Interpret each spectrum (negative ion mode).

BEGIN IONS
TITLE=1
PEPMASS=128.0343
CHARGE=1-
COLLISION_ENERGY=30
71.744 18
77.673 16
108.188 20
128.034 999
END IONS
Tentative composition C5H6NO3-. This scan alone may not settle the call. Retention 7.9 min.

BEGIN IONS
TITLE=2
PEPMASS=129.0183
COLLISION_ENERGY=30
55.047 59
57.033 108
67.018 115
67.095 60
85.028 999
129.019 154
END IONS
Tentative composition C5H5O4-. May be an in-source fragment. Estimated probability 0.88. Retention 7.7 min.
Fragment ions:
- 129.019: precursor
- 85.028: C4H5O2- (CO2 lost)
- 67.018: C4H3O- (CH2O3 lost)
- 57.033: C3H5O- (C2O3 lost)

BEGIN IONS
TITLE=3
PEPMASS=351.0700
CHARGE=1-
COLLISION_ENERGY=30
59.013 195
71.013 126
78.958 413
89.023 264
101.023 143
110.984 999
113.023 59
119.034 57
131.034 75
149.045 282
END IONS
By mass alone: 89.023 C3H5O3-, 71.013 C3H3O2-, 59.013 C2H3O2-. Candidate ion formulas, none certain: C9H20O12P- (96% of fragment height); C10H16N4O8P- (100% of fragment height). Retention 8.1 min.

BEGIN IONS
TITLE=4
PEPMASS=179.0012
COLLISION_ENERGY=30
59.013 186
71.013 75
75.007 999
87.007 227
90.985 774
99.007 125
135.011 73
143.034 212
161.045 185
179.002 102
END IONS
Candidate ion formulas, none certain: C5H7O5S- (84% of fragment height). If right, neutral C5H8O5S, [M-H]-. Under C5H7O5S-: fragment formulas: 135.011 C4H7O3S-, 99.007 C4H3O3-, 90.985 C2H3O2S-, 87.007 C3H3O3-, 75.007 C2H3O3-, 71.013 C3H3O2-, 59.013 C2H3O2-. The spectrum may be mixed. Retention 8.0 min.

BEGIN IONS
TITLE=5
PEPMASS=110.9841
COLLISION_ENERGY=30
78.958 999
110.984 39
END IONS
[M-H]- of CH5O4P; best candidate, uncertain: Methyl dihydrogen phosphate, COP(=O)(O)O. This scan alone may not settle the call. Estimated probability 0.69. Retention 8.1 min.
Ranked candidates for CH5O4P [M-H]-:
- 0.69 Methyl dihydrogen phosphate, COP(=O)(O)O
- 0.31 something else
Fragment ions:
- 110.984: precursor
- 78.958: O3P- (CH4O lost)

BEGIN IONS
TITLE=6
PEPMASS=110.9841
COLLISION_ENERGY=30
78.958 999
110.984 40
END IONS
[M-H]- of CH5O4P; best candidate, uncertain: Methyl dihydrogen phosphate, COP(=O)(O)O. This scan alone may not settle the call. Estimated probability 0.69. Retention 8.1 min.
Ranked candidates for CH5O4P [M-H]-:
- 0.69 Methyl dihydrogen phosphate, COP(=O)(O)O
- 0.31 something else
Fragment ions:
- 110.984: precursor
- 78.958: O3P- (CH4O lost)

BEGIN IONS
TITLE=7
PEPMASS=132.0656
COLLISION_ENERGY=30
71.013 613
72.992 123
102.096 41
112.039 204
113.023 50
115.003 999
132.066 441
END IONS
Tentative composition C5H10NO3-. Retention 7.7 min.

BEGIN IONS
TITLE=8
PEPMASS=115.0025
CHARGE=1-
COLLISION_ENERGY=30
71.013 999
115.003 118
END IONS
Tentative composition C4H3O4-. This scan alone may not settle the call. Estimated probability 0.90. Retention 7.9 min.
Fragment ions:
- 115.003: precursor
- 71.013: C3H3O2- (CO2 lost)

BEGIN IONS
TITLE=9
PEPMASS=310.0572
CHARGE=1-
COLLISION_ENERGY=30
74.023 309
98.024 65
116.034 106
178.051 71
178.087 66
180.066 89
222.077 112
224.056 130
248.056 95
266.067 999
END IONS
C13H12NO8-; most likely C13H13NO8 as [M-H]-. No structure assigned. Estimated probability 0.73. Retention 8.1 min.
Fragment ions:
- 266.067: C12H12NO6- (CO2 lost)
- 248.056: C12H10NO5- (CH2O3 lost)
- 224.056: C10H10NO5- (C3H2O3 lost)
- 222.077: C11H12NO4- (C2O4 lost)
- 180.066: C9H10NO3- (C4H2O5 lost)
- 178.087: C10H12NO2- (C3O6 lost)
- 178.051: C9H8NO3- (C4H4O5 lost)
- 116.034: C4H6NO3- (C9H6O5 lost)
- 98.024: C4H4NO2-
- 74.023: C2H4NO2-

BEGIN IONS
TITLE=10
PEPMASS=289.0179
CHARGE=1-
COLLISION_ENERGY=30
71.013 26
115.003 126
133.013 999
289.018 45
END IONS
Tentative composition C10H9O10-. Estimated probability 0.56. Retention 7.7 min.
Ranked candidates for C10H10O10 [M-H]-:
- 0.10 O=CCC1(O)CC(=O)OC(C(=O)O)CC(=O)OOC1=O
- 0.04 1,4,7,10,13-pentaoxacyclopentadecane-2,5,8,11,14-pentone, O=C1COC(=O)COC(=O)COC(=O)COC(=O)CO1
- 0.86 something else
Fragment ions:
- 289.018: precursor
- 133.013: C4H5O5- (C6H4O5 lost)
- 115.003: C4H3O4- (C6H6O6 lost)

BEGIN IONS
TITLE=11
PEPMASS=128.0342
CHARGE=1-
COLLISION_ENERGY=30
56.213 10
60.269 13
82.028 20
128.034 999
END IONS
Composition C5H6NO3-; not identified further. This scan alone may not settle the call. Retention 7.7 min.

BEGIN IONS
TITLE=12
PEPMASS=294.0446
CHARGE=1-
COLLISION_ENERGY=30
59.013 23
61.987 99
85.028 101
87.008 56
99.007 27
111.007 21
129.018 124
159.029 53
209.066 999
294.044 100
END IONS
Candidate ion formulas, none certain: C13H12NO5S- (97% of fragment height). If right, neutral C13H13NO5S, [M-H]-. Under C13H12NO5S-: fragment formulas: 159.029 C6H7O5-, 129.018 C5H5O4-, 87.008 C3H3O3-, 85.028 C4H5O2-. Retention 8.0 min.

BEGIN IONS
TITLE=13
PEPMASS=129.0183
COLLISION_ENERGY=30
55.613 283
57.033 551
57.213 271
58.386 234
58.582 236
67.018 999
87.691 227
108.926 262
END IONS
Tentative composition C5H5O4-. Estimated probability 0.61. Retention 8.1 min.
Fragment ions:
- 67.018: C4H3O- (CH2O3 lost)
- 57.033: C3H5O- (C2O3 lost)

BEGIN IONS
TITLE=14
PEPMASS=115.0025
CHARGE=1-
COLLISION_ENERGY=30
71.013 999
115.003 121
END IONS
Tentative composition C4H3O4-. This scan alone may not settle the call. Estimated probability 0.90. Retention 7.8 min.
Fragment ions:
- 115.003: precursor
- 71.013: C3H3O2- (CO2 lost)

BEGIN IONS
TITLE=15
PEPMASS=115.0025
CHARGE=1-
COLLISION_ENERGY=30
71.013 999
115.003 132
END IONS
Tentative composition C4H3O4-. This scan alone may not settle the call. Estimated probability 0.90. Retention 7.9 min.
Fragment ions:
- 115.003: precursor
- 71.013: C3H3O2- (CO2 lost)

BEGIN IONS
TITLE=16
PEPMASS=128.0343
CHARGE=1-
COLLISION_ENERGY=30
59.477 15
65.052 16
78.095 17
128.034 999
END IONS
Composition C5H6NO3-; not identified further. This scan alone may not settle the call. Retention 7.8 min.

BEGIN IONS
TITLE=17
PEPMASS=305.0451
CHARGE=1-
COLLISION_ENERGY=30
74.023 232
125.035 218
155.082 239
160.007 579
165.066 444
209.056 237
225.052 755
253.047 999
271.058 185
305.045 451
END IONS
Tentative composition C10H13N2O7S-. Estimated probability 0.81. Retention 8.1 min.
Fragment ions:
- 305.045: precursor
- 165.066: C8H9N2O2- (C2H4O5S lost)
- 160.007: C5H6NO3S- (C5H7NO4 lost)
- 155.082: C7H11N2O2- (C3H2O5S lost)
- 125.035: C5H5N2O2- (C5H8O5S lost)
- 74.023: C2H4NO2-

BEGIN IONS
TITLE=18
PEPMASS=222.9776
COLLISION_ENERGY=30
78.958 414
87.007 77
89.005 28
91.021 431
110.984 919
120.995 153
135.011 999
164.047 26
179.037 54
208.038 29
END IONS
Composition C2H9O8P2-; not identified further. The spectrum may be mixed. Retention 8.1 min.

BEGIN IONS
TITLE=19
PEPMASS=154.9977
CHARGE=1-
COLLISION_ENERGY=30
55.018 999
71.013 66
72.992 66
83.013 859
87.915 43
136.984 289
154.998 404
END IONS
Tentative composition C6H3O5-. This scan alone may not settle the call. Estimated probability 0.84. Retention 7.7 min.
Fragment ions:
- 154.998: precursor
- 83.013: C4H3O2- (C2O3 lost)
- 72.992: C2HO3- (C4H2O2 lost)
- 71.013: C3H3O2- (C3O3 lost)
- 55.018: C3H3O- (C3O4 lost)

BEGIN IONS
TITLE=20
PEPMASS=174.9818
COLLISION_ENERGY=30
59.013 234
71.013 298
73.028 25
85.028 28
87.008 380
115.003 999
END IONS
By mass alone: 115.003 C4H3O4-, 87.008 C3H3O3-, 71.013 C3H3O2-, 59.013 C2H3O2-. The spectrum may be mixed. Retention 7.7 min.

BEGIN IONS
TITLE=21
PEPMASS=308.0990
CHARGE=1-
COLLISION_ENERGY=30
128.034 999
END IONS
C11H18NO9-; most likely C11H19NO9 as [M-H]-. No structure assigned. This scan alone may not settle the call. Estimated probability 0.82. Retention 7.6 min.
Ranked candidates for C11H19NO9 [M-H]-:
- 0.34 NC(CCC(=O)OC1OC(CO)C(O)C(O)C1O)C(=O)O
- 0.66 something else
Fragment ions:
- 128.034: C5H6NO3- (C6H12O6 lost)

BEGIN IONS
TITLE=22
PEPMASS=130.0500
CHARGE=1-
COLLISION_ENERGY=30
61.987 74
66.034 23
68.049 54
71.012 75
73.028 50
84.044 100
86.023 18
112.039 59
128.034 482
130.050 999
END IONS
Composition C5H8NO3-; not identified further. Retention 8.0 min.

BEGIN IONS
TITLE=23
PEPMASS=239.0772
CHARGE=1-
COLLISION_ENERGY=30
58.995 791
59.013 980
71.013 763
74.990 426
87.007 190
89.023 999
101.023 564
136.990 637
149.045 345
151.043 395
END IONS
C8H15O8-; most likely C8H16O8 as [M-H]-. No structure assigned. Estimated probability 0.72. Retention 8.1 min.
Ranked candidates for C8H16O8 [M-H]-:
- 0.06 glycero-galacto-Octulose, OCC(O)C1OC(O)(CO)C(O)C(O)C1O
- 0.05 OCC(O)C(O)C1OC(O)(CO)C(O)C1O
- 0.89 something else
Fragment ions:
- 149.045: C5H9O5- (C3H6O3 lost)
- 101.023: C4H5O3- (C4H10O5 lost)
- 89.023: C3H5O3- (C5H10O5 lost)
- 87.007: C3H3O3- (C5H12O5 lost)
- 71.013: C3H3O2- (C5H12O6 lost)
- 59.013: C2H3O2- (C6H12O6 lost)

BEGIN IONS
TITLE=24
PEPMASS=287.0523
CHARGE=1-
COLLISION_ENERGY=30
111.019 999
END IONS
Tentative composition C10H11N2O8-. This scan alone may not settle the call. Estimated probability 0.80. Retention 8.0 min.
Fragment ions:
- 111.019: C4H3N2O2- (C6H8O6 lost)

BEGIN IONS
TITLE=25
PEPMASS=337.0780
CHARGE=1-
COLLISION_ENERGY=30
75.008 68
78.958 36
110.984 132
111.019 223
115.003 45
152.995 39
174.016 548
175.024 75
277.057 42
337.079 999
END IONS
Losses from the precursor: C6H10O5 to 175.024. By mass alone: 115.003 C4H3O4-, 75.008 C2H3O3-. Candidate ion formulas, none certain: C11H18N2O8P- (95% of fragment height). Retention 7.9 min.

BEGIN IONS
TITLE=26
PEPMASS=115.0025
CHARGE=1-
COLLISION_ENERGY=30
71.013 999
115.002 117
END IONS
Tentative composition C4H3O4-. This scan alone may not settle the call. Estimated probability 0.90. Retention 7.7 min.
Fragment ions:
- 115.002: precursor
- 71.013: C3H3O2- (CO2 lost)

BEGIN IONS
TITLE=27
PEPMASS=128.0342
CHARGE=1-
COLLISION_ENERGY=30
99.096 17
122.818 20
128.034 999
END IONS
Composition C5H6NO3-; not identified further. This scan alone may not settle the call. Retention 8.1 min.

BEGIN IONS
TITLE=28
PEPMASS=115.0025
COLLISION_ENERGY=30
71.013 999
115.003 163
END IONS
Composition C4H3O4-; not identified further. This scan alone may not settle the call. Estimated probability 0.90. Retention 8.1 min.
Fragment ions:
- 115.003: precursor
- 71.013: C3H3O2- (CO2 lost)

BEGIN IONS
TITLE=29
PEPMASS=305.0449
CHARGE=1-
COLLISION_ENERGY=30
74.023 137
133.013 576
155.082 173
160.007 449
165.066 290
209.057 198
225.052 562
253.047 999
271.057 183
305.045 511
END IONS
Tentative composition C10H13N2O7S-. Estimated probability 0.81. Retention 7.7 min.
Fragment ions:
- 305.045: precursor
- 271.057: C10H11N2O7- (H2S lost)
- 165.066: C8H9N2O2- (C2H4O5S lost)
- 160.007: C5H6NO3S- (C5H7NO4 lost)
- 155.082: C7H11N2O2- (C3H2O5S lost)
- 133.013: C4H5O5- (C6H8N2O2S lost)
- 74.023: C2H4NO2-

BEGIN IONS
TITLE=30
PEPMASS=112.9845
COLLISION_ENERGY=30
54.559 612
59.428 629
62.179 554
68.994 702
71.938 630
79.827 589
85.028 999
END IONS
Tentative composition C2F3O2-. Much of the strong signal is not assigned to this ion. Retention 7.9 min.

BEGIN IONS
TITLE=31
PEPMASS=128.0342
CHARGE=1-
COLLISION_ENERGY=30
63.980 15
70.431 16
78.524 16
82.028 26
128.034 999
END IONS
Composition C5H6NO3-; not identified further. This scan alone may not settle the call. Retention 7.7 min.

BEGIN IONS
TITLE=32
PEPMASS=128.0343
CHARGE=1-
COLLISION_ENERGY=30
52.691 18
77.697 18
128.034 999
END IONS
Composition C5H6NO3-; not identified further. This scan alone may not settle the call. Retention 8.0 min.

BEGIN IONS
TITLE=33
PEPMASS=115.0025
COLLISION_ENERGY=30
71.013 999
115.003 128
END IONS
Tentative composition C4H3O4-. This scan alone may not settle the call. Estimated probability 0.90. Retention 8.0 min.
Fragment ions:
- 115.003: precursor
- 71.013: C3H3O2- (CO2 lost)

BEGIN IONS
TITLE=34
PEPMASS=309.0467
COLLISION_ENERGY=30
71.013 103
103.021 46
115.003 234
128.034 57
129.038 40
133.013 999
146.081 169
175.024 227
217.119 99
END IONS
Tentative composition C10H13O11-. Estimated probability 0.66. Retention 7.7 min.
Fragment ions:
- 175.024: C6H7O6- (C4H6O5 lost)
- 133.013: C4H5O5- (C6H8O6 lost)
- 115.003: C4H3O4- (C6H10O7 lost)
- 71.013: C3H3O2-

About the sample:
Organism or sample type: Arabidopsis thaliana
MS platform: Thermo Q Exactive HF hybrid Orbitrap
Method: HILIC amide, negative mode
Material: plant tissue
Title: Arabidopsis Nit1 knockout metabolomics
